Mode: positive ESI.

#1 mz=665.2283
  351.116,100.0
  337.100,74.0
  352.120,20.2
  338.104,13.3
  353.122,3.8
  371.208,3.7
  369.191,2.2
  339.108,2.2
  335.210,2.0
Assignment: Ranked ion formulas (unconfirmed): C28H41O18+ (92% of fragment height). Top candidate: [M+H]+ of C28H40O18. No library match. tR 6.4 min.

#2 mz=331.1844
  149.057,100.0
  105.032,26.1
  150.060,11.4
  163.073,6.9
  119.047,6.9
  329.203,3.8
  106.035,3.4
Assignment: [M+Na]+ of C18H28O4; best candidate, uncertain: 2-(2-heptoxyethoxy)ethyl benzoate, CCCCCCCOCCOCCOC(=O)c1ccccc1. tR 6.5 min.
Candidates for C18H28O4 [M+Na]+, with the chance of each: 2-(2-heptoxyethoxy)ethyl benzoate, CCCCCCCOCCOCCOC(=O)c1ccccc1, p=0.58 | not listed, p=0.42
Fragment ions: 105.032 C5H6NaO+ | 119.047 C6H8NaO+ | 149.057 C7H10NaO2+ | 163.073 C8H12NaO2+

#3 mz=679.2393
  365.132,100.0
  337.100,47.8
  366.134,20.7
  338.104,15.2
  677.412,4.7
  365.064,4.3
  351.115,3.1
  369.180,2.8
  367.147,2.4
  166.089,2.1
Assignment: Ranked ion formulas (unconfirmed): C36H39O13+ (86% of fragment height). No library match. tR 6.5 min.

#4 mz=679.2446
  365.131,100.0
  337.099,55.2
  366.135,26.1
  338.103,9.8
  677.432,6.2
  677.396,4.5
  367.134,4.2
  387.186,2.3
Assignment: Ranked ion formulas (unconfirmed): C29H43O18+ (84% of fragment height). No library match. tR 6.5 min.

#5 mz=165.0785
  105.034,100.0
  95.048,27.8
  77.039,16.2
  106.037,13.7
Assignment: Ranked ion formulas (unconfirmed): C7H9N4O+ (76% of fragment height). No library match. tR 6.8 min.

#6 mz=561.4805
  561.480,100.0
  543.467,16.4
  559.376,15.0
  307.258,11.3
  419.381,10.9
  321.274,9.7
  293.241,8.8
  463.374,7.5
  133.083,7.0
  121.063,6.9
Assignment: Precursor loses H2O to 543.467. No formula scored well. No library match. tR 6.8 min.

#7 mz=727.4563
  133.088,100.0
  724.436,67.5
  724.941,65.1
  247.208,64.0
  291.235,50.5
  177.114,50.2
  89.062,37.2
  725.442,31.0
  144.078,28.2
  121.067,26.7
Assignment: By mass alone: 89.062 C4H9O2+. Possible markers: 89.062 (polyethylene glycol unit). No formula scored well. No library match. tR 6.9 min.

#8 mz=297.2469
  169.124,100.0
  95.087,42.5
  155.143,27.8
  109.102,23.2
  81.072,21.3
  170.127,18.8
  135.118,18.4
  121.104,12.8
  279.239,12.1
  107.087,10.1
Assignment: Precursor loses H2O to 279.239. By mass alone: 135.118 C10H15+, 109.102 C8H13+, 107.087 C8H11+, 95.087 C7H11+, 81.072 C6H9+. No formula scored well. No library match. tR 7.0 min.

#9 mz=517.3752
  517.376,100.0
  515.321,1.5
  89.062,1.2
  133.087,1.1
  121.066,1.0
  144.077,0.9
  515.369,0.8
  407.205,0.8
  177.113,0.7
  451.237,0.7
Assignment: Tentative composition C26H54NaO8+. This scan alone may not settle the call. tR 7.1 min.
Candidates for C26H54O8 [M+Na]+, with the chance of each: Dodecylheptaglycol, CCCCCCCCCCCCOCCOCCOCCOCCOCCOCCOCCO, p=0.32 | not listed, p=0.68
Fragment ions: 89.062 C4H9O2+ | 121.066 C8H9O+ | 133.087 C6H13O3+ | 177.113 C8H17O4+

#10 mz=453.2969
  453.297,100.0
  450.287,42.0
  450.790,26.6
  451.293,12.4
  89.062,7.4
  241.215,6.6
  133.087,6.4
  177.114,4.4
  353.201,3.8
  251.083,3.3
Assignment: Tentative composition C27H42NaO4+. Another ion of the same compound would help confirm this. tR 7.1 min.

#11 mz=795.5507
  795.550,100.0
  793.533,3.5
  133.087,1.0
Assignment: Tentative composition C39H80NaO14+. Another ion of the same compound would help confirm this. tR 7.2 min.

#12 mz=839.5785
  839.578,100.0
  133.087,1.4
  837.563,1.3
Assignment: Tentative composition C41H84NaO15+. This scan alone may not settle the call. tR 7.2 min.
Candidates for C41H84O15 [M+Na]+, with the chance of each: CCCCCCCCCCCCCOCCOCCOCCOCCOCCOCCOCCOCCOCCOCCOCCOCCOCCOCCO, p=0.29 | CC(C)CCCCCCCCCCOCCOCCOCCOCCOCCOCCOCCOCCOCCOCCOCCOCCOCCOCCO, p=0.03 | not listed, p=0.68
Fragment ions: 133.087 C6H13O3+ | 839.578 C41H84NaO15+ precursor

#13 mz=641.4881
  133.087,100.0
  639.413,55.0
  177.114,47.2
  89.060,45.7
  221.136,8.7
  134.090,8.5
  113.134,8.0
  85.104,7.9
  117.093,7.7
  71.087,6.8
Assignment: Likely formula C33H68O11 ([M+H]+, ion C33H69O11+). Likely class: Organooxygen compounds. This scan alone may not settle the call. tR 7.2 min.
Candidates for C33H68O11 [M+H]+, with the chance of each: C13-Alcohol-10-ethoxylate, CCCCCCCCCCCCCOCCOCCOCCOCCOCCOCCOCCOCCOCCOCCO, p=0.27 | not listed, p=0.73
Fragment ions: 71.087 C5H11+ | 89.060 C4H9O2+ | 113.134 C8H17+ | 117.093 C6H13O2+ | 133.087 C6H13O3+ | 177.114 C8H17O4+ | 221.136 C10H21O5+

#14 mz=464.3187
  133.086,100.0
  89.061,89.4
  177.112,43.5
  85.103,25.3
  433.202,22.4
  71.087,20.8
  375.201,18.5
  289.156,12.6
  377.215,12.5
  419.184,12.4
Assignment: By mass alone: 89.061 C4H9O2+, 71.087 C5H11+. Possible markers: 89.061 (polyethylene glycol unit). No formula scored well. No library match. tR 7.3 min.

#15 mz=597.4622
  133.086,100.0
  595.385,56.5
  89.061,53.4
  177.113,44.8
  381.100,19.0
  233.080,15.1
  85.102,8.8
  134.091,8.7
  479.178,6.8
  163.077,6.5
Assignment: Likely formula C31H64O10 ([M+H]+, ion C31H65O10+). Likely class: Organooxygen compounds. This scan alone may not settle the call. tR 7.3 min.
Candidates for C31H64O10 [M+H]+, with the chance of each: CCCCCCCCCCCCCOCCOCCOCCOCCOCCOCCOCCOCCOCCO, p=0.21 | CC(C)CCCCCCCCCCOCCOCCOCCOCCOCCOCCOCCOCCOCCO, p=0.03 | CCCCCCCCCCC(C)COCCOCCOCCOCCOCCOCCOCCOCCOCCO, p=0.03 | not listed, p=0.73
Fragment ions: 85.102 C6H13+ | 89.061 C4H9O2+ | 133.086 C6H13O3+ | 163.077 C10H11O2+ | 177.113 C8H17O4+

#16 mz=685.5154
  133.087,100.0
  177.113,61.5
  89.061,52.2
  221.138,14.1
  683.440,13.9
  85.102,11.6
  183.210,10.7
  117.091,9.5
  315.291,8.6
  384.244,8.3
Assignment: [M+H]+ of C35H72O12; a weak lead is CCCCCCCCCCCCCOCCOCCOCCOCCOCCOCCOCCOCCOCCOCCOCCO or something close to it. tR 7.3 min.
Candidates for C35H72O12 [M+H]+, with the chance of each: CCCCCCCCCCCCCOCCOCCOCCOCCOCCOCCOCCOCCOCCOCCOCCO, p=0.42 | CC(C)CCCCCCCCCCOCCOCCOCCOCCOCCOCCOCCOCCOCCOCCOCCO, p=0.05 | not listed, p=0.53
Fragment ions: 85.102 C6H13+ | 89.061 C4H9O2+ | 117.091 C6H13O2+ | 133.087 C6H13O3+ | 177.113 C8H17O4+ | 183.210 C13H27+ | 221.138 C10H21O5+ | 315.291 C19H39O3+

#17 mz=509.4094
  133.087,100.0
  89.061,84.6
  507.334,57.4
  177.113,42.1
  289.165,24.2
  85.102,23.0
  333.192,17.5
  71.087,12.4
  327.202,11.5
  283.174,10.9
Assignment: Tentative composition C27H57O8+. tR 7.3 min.
Candidates for C27H56O8 [M+H]+, with the chance of each: CCCCCCCCCCCCCOCCOCCOCCOCCOCCOCCOCCO, p=0.21 | CC(C)CCCCCCCCCCOCCOCCOCCOCCOCCOCCOCCO, p=0.04 | not listed, p=0.75
Fragment ions: 71.087 C5H11+ | 85.102 C6H13+ | 283.174 C12H27O7+ | 327.202 C14H31O8+

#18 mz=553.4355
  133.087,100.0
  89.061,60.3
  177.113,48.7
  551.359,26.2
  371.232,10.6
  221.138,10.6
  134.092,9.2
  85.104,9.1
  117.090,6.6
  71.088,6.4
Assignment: Likely formula C29H60O9 ([M+H]+, ion C29H61O9+). This scan alone may not settle the call. tR 7.3 min.
Candidates for C29H60O9 [M+H]+, with the chance of each: CCCCCCCCCCCCCOCCOCCOCCOCCOCCOCCOCCOCCO, p=0.19 | not listed, p=0.81
Fragment ions: 89.061 C4H9O2+ | 117.090 C6H13O2+ | 133.087 C6H13O3+ | 177.113 C8H17O4+ | 221.138 C10H21O5+ | 371.232 C16H35O9+

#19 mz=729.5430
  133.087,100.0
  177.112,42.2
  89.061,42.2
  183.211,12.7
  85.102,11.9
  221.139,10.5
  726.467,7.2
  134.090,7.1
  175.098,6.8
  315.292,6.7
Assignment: Tentative composition C37H77O13+. Another ion of the same compound would help confirm this. tR 7.3 min.
Fragment ions: 85.102 C6H13+ | 89.061 C4H9O2+ | 133.087 C6H13O3+ | 175.098 C8H15O4+ | 177.112 C8H17O4+ | 183.211 C13H27+ | 221.139 C10H21O5+ | 315.292 C19H39O3+

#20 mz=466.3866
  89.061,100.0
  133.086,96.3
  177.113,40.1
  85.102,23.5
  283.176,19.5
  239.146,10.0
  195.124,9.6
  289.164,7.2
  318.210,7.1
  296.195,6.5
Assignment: By mass alone: 89.061 C4H9O2+, 85.102 C6H13+. Possible markers: 89.061 (polyethylene glycol unit). No formula scored well. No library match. tR 7.4 min.

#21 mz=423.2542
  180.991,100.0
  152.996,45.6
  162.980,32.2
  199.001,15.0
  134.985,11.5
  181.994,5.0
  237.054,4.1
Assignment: [M+H]+ of C20H39O7P; best candidate, uncertain: dibutyl 2-dibutoxyphosphorylbutanedioate, CCCCOC(=O)CC(C(=O)OCCCC)P(=O)(OCCCC)OCCCC. This scan alone may not settle the call. tR 7.5 min.
Candidates for C20H39O7P [M+H]+, with the chance of each: dibutyl 2-dibutoxyphosphorylbutanedioate, CCCCOC(=O)CC(C(=O)OCCCC)P(=O)(OCCCC)OCCCC, p=0.56 | not listed, p=0.44
Fragment ions: 134.985 C3H4O4P+ | 152.996 C3H6O5P+ | 162.980 C4H4O5P+ | 180.991 C4H6O6P+ | 237.054 C8H14O6P+

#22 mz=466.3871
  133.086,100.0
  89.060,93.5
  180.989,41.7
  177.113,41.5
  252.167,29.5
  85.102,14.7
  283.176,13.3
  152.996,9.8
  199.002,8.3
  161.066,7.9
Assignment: By mass alone: 89.060 C4H9O2+, 85.102 C6H13+. Possible markers: 89.060 (polyethylene glycol unit). No formula scored well. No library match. tR 7.5 min.

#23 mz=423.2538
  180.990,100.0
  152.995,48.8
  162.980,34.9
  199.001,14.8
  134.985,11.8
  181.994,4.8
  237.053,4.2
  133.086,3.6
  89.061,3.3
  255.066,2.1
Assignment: [M+H]+ of C20H39O7P; best candidate, uncertain: dibutyl 2-dibutoxyphosphorylbutanedioate, CCCCOC(=O)CC(C(=O)OCCCC)P(=O)(OCCCC)OCCCC. This scan alone may not settle the call. tR 7.5 min.
Candidates for C20H39O7P [M+H]+, with the chance of each: dibutyl 2-dibutoxyphosphorylbutanedioate, CCCCOC(=O)CC(C(=O)OCCCC)P(=O)(OCCCC)OCCCC, p=0.58 | not listed, p=0.42
Fragment ions: 134.985 C3H4O4P+ | 152.995 C3H6O5P+ | 162.980 C4H4O5P+ | 180.990 C4H6O6P+ | 237.053 C8H14O6P+

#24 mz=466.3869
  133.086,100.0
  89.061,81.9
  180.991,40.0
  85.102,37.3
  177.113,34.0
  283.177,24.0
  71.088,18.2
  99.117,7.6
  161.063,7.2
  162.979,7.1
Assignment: By mass alone: 99.117 C7H15+, 89.061 C4H9O2+, 85.102 C6H13+. Possible markers: 89.061 (polyethylene glycol unit). No formula scored well. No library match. tR 7.5 min.

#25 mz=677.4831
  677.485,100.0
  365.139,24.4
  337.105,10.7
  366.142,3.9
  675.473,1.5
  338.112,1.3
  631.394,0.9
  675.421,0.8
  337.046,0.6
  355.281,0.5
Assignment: Tentative composition C34H70NaO11+. Another ion of the same compound would help confirm this. tR 7.7 min.

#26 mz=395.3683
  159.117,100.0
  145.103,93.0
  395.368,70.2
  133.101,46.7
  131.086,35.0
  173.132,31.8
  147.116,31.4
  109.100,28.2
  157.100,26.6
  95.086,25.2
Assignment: Tentative composition C29H47+. tR 7.8 min.
Candidates, with the chance of each: Ikshusterol, CCC(CCC(C)C1CCC2C3C(O)C=C4CC(O)CCC4(C)C3CCC12C)C(C)C as [M+H-2H2O]+, p=0.19 | Stigmast-4-ene-3,6-diol, CCC(CCC(C)C1CCC2C3CC(O)C4=CC(O)CCC4(C)C3CCC12C)C(C)C as [M+H-2H2O]+, p=0.04 | CCC(CCC(C)C1CCC2C3C=CC4=CC=CCC4(C)C3CCC12C)C(C)C as [M+H]+, p=0.04 | not listed, p=0.73
Fragment ions: 95.086 C7H11+ | 109.100 C8H13+ | 131.086 C10H11+ | 133.101 C10H13+ | 145.103 C11H13+ | 147.116 C11H15+ | 157.100 C12H13+ | 159.117 C12H15+ | 173.132 C13H17+ | 395.368 C29H47+ precursor

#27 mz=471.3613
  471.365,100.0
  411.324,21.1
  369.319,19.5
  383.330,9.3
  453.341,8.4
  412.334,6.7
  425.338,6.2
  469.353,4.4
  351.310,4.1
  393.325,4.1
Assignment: Tentative composition C29H47N2O3+. This scan alone may not settle the call. tR 8.0 min.
Fragment ions: 369.319 C26H41O+ | 411.324 C28H43O2+

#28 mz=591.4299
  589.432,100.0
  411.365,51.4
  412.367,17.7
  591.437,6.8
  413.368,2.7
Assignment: Ion formula C35H59O7+; adduct and structure open. This scan alone may not settle the call. Much of the strong signal is not assigned to this ion. tR 8.0 min.

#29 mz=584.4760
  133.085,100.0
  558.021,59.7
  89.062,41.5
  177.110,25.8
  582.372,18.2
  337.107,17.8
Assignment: [M+NH4]+ of C30H62O9; a weak lead is CCCCCCCCCCCCCCOCCOCCOCCOCCOCCOCCOCCOCCO or something close to it. This scan alone may not settle the call. tR 8.0 min.
Candidates for C30H62O9 [M+NH4]+, with the chance of each: CCCCCCCCCCCCCCOCCOCCOCCOCCOCCOCCOCCOCCO, p=0.53 | not listed, p=0.47
Fragment ions: 89.062 C4H9O2+ | 133.085 C6H13O3+

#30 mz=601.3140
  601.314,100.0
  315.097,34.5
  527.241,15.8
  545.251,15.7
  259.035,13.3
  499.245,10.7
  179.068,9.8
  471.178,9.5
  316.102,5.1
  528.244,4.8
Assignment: Likely formula C28H51O10P ([M+Na]+, ion C28H51NaO10P+). This scan alone may not settle the call. tR 8.2 min.
Fragment ions: 179.068 C8H12NaO3+ | 471.178 C20H33NaO9P+ | 527.241 C24H41NaO9P+ | 545.251 C24H43NaO10P+ | 601.314 C28H51NaO10P+ precursor

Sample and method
Sample origin: Homo sapiens
MS platform: maXis
Preparation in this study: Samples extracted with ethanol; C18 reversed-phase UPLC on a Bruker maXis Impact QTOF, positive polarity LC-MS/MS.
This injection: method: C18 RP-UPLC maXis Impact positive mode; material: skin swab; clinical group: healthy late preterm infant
